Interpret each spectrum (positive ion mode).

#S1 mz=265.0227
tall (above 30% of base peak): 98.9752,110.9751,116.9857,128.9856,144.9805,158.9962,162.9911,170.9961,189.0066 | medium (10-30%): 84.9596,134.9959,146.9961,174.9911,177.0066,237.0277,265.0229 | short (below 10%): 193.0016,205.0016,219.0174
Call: Probably not a sample metabolite as such: calcium adduct ion, CaC7H13O8+. (p = 0.97). tR 0.3 min.

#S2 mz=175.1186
tall (above 30% of base peak): 116.0704 [C5H10NO2+ from *CCCC(N)C(=O)O],175.1186 [C6H15N4O2+ (precursor)] | medium (10-30%): 130.0972 [C5H12N3O+ (CH3NO lost)],158.0921 [C6H12N3O2+ (NH3 lost)] | short (below 10%): 84.9596,100.9908,112.0867 [C5H10N3+ (CH5NO2 lost)],157.1081 [C6H13N4O+ (H2O lost)]
Call: Likely Arginine, NC(N)=NCCCC(N)C(=O)O (C6H14N4O2, [M+H]+). Class: Carboxylic acids and derivatives. (p = 0.81). tR 0.3 min.
Ranked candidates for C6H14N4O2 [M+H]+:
- Arginine, NC(N)=NCCCC(N)C(=O)O, p=0.81
- none of these, p=0.19

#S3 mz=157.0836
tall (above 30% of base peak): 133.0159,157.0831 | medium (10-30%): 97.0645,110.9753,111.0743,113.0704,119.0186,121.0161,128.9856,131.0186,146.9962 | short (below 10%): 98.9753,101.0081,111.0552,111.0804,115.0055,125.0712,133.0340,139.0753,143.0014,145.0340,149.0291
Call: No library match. No formula scored well. Small ions: 125.0712 C6H9N2O+, 113.0704 C5H9N2O+, 111.0552 C5H7N2O+, 97.0645 C6H9O+. tR 0.3 min.

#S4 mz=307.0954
tall (above 30% of base peak): 84.0443 [C4H6NO+],88.0392 [C3H6NO2+],130.0496 [C5H8NO3+ (C6H11NO3S lost)],217.0816 [C8H13N2O5+ (C3H6OS lost)] | medium (10-30%): 154.0495 [C7H8NO3+ (C4H11NO3S lost)] | short (below 10%): 137.0139,200.0548 [C8H10NO5+ (C3H9NOS lost)],265.0588
Call: [M+H]+ of C11H18N2O6S; best candidate, uncertain: Glutamyl-S-(C3H5)-Cysteine sulfoxide, CC=C[S+]([O-])CC(NC(=O)CCC(N)C(=O)O)C(=O)O. Class: Carboxylic acids and derivatives. (p = 0.60). tR 0.3 min.
Ranked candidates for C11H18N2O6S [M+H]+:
- Glutamyl-S-(C3H5)-Cysteine sulfoxide, CC=C[S+]([O-])CC(NC(=O)CCC(N)C(=O)O)C(=O)O, p=0.60
- none of these, p=0.40

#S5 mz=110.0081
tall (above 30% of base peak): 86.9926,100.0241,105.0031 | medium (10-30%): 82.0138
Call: Probably not a sample metabolite as such: magnesium adduct ion, MgC3H4NO2+. (p = 0.96). tR 0.4 min.

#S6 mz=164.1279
tall (above 30% of base peak): 164.1278 [C7H18NO3+ (precursor)] | medium (10-30%): 102.0911 [C5H12NO+ (C2H6O2 lost)],120.1016 [C5H14NO2+ (C2H4O lost)] | short (below 10%): 88.0755 [C4H10NO+ (C3H8O2 lost)],104.0259,146.0480
Call: [M]+ of C7H18NO3; best candidate, uncertain: tris(2-hydroxyethyl)-methylazanium, C[N+](CCO)(CCO)CCO. (p = 0.69). tR 0.4 min.
Ranked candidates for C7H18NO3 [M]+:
- tris(2-hydroxyethyl)-methylazanium, C[N+](CCO)(CCO)CCO, p=0.69
- none of these, p=0.31

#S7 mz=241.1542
tall (above 30% of base peak): 241.1535 [C12H21N2O3+ (precursor)] | medium (10-30%): 109.0758 [C6H9N2+ (C6H12O3 lost)] | short (below 10%): 84.0806 [C5H10N+ (C7H11NO3 lost)],95.0600 [C5H7N2+ (C7H14O3 lost)],96.0679,97.0759 [C5H9N2+ (C7H12O3 lost)],124.0864,126.1022,128.1066 [C7H14NO+ (C5H7NO2 lost)],135.0911 [C8H11N2+ (C4H10O3 lost)],138.0905 [C8H12NO+ (C4H9NO2 lost)],144.1012 [C7H14NO2+ (C5H7NO lost)],150.1021,153.0655 [C7H9N2O2+ (C5H12O lost)],168.1132,170.0920,179.1281,180.1128,196.0963 [C10H14NO3+ (C2H7N lost)],197.1395,212.1031,224.1026
Call: Likely formula C12H20N2O3 ([M+H]+, ion C12H21N2O3+). This scan alone may not settle the call. (p = 0.71). tR 0.4 min.

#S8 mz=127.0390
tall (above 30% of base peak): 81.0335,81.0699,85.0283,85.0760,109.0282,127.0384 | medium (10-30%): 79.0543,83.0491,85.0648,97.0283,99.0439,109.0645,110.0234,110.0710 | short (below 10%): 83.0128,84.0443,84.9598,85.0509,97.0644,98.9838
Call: Ion formula C6H7O3+; adduct and structure open. tR 0.5 min.

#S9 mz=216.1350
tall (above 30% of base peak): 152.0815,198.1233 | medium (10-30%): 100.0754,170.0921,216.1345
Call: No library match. No formula scored well. Losses from the precursor: C2H6O to 170.0921. Small ions: 170.0921 C7H12N3O2+, 100.0754 C5H10NO+. tR 0.5 min.

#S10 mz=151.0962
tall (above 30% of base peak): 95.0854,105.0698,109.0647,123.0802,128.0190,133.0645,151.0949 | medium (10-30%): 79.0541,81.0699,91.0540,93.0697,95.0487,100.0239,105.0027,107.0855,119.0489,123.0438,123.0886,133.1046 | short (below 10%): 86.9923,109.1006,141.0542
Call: Tentative composition C6H15O4+. Much of the strong signal is not assigned to this ion. tR 0.5 min.

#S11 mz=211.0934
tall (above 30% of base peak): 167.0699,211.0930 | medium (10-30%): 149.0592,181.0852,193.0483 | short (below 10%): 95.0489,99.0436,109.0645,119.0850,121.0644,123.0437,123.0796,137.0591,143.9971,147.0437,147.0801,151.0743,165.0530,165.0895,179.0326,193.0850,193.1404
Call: Ion formula C9H16NaO4+; adduct and structure open. This scan alone may not settle the call. tR 0.5 min.

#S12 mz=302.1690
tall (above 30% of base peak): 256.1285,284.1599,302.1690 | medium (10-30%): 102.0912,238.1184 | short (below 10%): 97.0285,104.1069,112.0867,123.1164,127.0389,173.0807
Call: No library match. No formula scored well. Small ions: 104.1069 C5H14NO+, 102.0912 C5H12NO+. tR 0.5 min.

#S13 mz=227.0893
tall (above 30% of base peak): 167.0698 [C9H11O3+ (H5NaO2 lost)] | medium (10-30%): 84.0444,116.0701,121.0646 [C8H9O+ (CH7NaO4 lost)],149.0594 [C9H9O2+ (H7NaO3 lost)],167.1055,177.0541,181.0486,227.0872 [C9H16NaO5+ (precursor)] | short (below 10%): 93.0698 [C7H9+ (C2H7NaO5 lost)],95.0488 [C6H7O+ (C3H9NaO4 lost)],110.0711,111.0801 [C7H11O+ (C2H5NaO4 lost)],125.0959,137.0595 [C8H9O2+ (CH7NaO3 lost)],139.0755 [C8H11O2+ (CH5NaO3 lost)],156.0763,163.1111,209.0781 [C9H14NaO4+ (H2O lost)],209.0937,209.1169,209.1374
Call: Tentative composition C9H16NaO5+. (p = 0.56). tR 0.5 min.

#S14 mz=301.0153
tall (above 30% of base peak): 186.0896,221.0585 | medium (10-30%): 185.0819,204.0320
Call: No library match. Formula candidates: C10H10ClN4O3S+ (score 0.42, explains 93%). Losses from the precursor: SO3 to 221.0585. tR 0.6 min.

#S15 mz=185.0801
tall (above 30% of base peak): 79.0542 [C6H7+ (C3H6O4 lost)],85.0283 [C4H5O2+ (C5H8O2 lost)],93.0697 [C7H9+ (C2H4O4 lost)],95.0488 [C6H7O+ (C3H6O3 lost)],97.0646 [C6H9O+ (C3H4O3 lost)],107.0490 [C7H7O+ (C2H6O3 lost)],111.0802 [C7H11O+ (C2H2O3 lost)],121.0645 [C8H9O+ (CH2O2 + H2O lost)],125.0594 [C7H9O2+ (C2H4O2 lost)],126.0911,139.0752 [C8H11O2+ (CH2O2 lost)],149.0594 [C9H9O2+ (2 H2O lost)],153.0540 [C8H9O3+ (CH4O lost)],167.0695 [C9H11O3+ (H2O lost)],185.0794 [C9H13O4+ (precursor)] | medium (10-30%): 81.0334 [C5H5O+ (C4H8O3 lost)],83.0491 [C5H7O+ (C4H6O3 lost)],85.0645 [C5H9O+ (C4H4O3 lost)],95.0853 [C7H11+ (C2H2O4 lost)],109.0643 [C7H9O+ (C2H4O3 lost)],111.0437 [C6H7O2+ (C3H6O2 lost)],154.0621 [C8H10O3+•]
Call: Tentative composition C9H13O4+. (p = 0.73). tR 0.6 min.

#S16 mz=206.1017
tall (above 30% of base peak): 76.0758 [C3H10NO+ (C5H6O4 lost)],102.0547 [C4H8NO2+ (C4H8O3 lost)],188.1276 | medium (10-30%): 170.1172 | short (below 10%): 85.0647 [C5H9O+ (C3H7NO4 lost)],95.0489 [C6H7O+ (C2H9NO4 lost)],103.0750 [C5H11O2+ (C3H5NO3 lost)]
Call: Likely formula C8H15NO5 ([M+H]+, ion C8H16NO5+). (p = 0.77). tR 0.6 min.

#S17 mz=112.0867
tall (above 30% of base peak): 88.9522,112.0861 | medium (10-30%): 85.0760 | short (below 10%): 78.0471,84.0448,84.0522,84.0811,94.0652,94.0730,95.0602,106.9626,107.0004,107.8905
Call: Likely formula C5H9N3 ([M+H]+, ion C5H10N3+). tR 0.6 min.

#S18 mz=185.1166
tall (above 30% of base peak): 79.0543 [C6H7+ (C4H10O3 lost)],85.0283 [C4H5O2+ (C6H12O lost)],93.0697 [C7H9+ (C3H8O3 lost)],95.0488 [C6H7O+ (C4H10O2 lost)],97.0646 [C6H9O+ (C4H8O2 lost)],107.0490 [C7H7O+ (C3H10O2 lost)],111.0440 [C6H7O2+ (C4H10O lost)],121.0645 [C8H9O+ (C2H8O2 lost)],125.0594 [C7H9O2+ (C3H8O lost)],126.0911,139.0750 [C8H11O2+ (C2H6O lost)],149.0594,153.0542,167.0703 | medium (10-30%): 81.0335 [C5H5O+ (C5H12O2 lost)],95.0853 [C7H11+ (C3H6O3 lost)],109.0646 [C7H9O+ (C3H8O2 lost)],111.0802 [C7H11O+ (C3H6O2 lost)],113.0957 [C7H13O+ (C3H4O2 lost)],141.0541 [C7H9O3+ (C3H8 lost)],154.0620,167.1064 [C10H15O2+ (H2O lost)]
Call: Likely formula C10H16O3 ([M+H]+, ion C10H17O3+). (p = 0.80). tR 0.6 min.

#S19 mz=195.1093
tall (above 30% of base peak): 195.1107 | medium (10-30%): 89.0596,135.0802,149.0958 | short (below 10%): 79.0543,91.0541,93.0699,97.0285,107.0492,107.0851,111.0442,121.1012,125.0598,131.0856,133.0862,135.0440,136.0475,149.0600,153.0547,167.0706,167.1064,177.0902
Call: Tentative composition C8H16N2NaO2+. Another ion of the same compound would help confirm this. tR 0.6 min.

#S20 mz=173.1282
tall (above 30% of base peak): 100.0754 [C5H10NO+ (C3H7NO lost)] | medium (10-30%): 99.0915 [C5H11N2+ (C3H6O2 lost)],117.1019 [C5H13N2O+ (C3H4O lost)]
Call: [M+H]+ of C8H16N2O2; best candidate, uncertain: N-[2-(propanoylamino)ethyl]propanamide, CCC(=O)NCCNC(=O)CC. Class: Carboxylic acids and derivatives. (p = 0.53). tR 0.7 min.
Ranked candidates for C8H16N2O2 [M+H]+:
- N-[2-(propanoylamino)ethyl]propanamide, CCC(=O)NCCNC(=O)CC, p=0.53
- none of these, p=0.47

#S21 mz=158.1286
tall (above 30% of base peak): 98.0679,112.0868 [C5H10N3+ (C2H6O lost)],125.0023,158.1285 [C7H16N3O+ (precursor)] | medium (10-30%): 97.0074,97.0647 [C6H9O+ (CH7N3 lost)],99.0801 [C6H11O+ (CH5N3 lost)],106.9917,140.0786 | short (below 10%): 78.9969,84.0442 [C4H6NO+ (C3H10N2 lost)],98.0609
Call: Tentative composition C7H16N3O+. (p = 0.75). tR 0.7 min.

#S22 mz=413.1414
tall (above 30% of base peak): 413.1408 [C17H26NaO10+ (precursor)] | medium (10-30%): 250.0808 [C11H15NaO5+•],251.0889 [C11H16NaO5+ (C6H10O5 lost)] | short (below 10%): 82.0403,189.0519 [C9H10NaO3+]
Call: Tentatively COc1cc(CC(O)CO)cc(OC)c1OC1OC(CO)C(O)C(O)C1O or a related isomer (C17H26O10, [M+Na]+). (p = 0.62). tR 0.7 min.
Ranked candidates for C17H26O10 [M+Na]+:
- COc1cc(CC(O)CO)cc(OC)c1OC1OC(CO)C(O)C(O)C1O, p=0.62
- none of these, p=0.38

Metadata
Source given for the study: Homo sapiens
Instrument: Q Exactive
Study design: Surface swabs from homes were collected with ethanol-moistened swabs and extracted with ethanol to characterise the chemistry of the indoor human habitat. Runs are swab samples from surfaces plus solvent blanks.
Setting: house
Material: surface swab
Extract: ethanol
Data set: Homechem LCMS data
